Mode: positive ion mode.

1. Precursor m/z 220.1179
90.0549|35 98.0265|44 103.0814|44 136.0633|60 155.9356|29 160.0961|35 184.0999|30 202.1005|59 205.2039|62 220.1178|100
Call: Tentative composition C9H18NO5+. Some main peaks are unassigned, so the spectrum may be mixed. RT = 53 s

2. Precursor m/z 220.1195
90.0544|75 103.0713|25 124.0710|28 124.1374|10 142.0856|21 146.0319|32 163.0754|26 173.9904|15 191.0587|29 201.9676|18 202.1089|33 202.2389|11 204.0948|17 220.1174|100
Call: [M+H]+ of C9H17NO5; a weak lead is pantothenic acid, CC(C)(CO)C(O)C(=O)NCCC(=O)O or something close to it. RT = 56 s

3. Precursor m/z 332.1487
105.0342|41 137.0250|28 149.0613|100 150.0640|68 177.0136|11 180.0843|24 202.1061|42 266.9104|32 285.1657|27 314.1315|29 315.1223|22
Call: Tentative composition C18H22NO5+. This scan alone may not settle the call. Some main peaks are unassigned, so the spectrum may be mixed. RT = 57 s

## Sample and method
Source: Homo sapiens
Acquired on: maXis
Clinical group: healthy
Method: C18 positive ESI, maXis Q-TOF
Time: week 9
Material: skin swab, Armpit
Treatment: personal products resumed
Title: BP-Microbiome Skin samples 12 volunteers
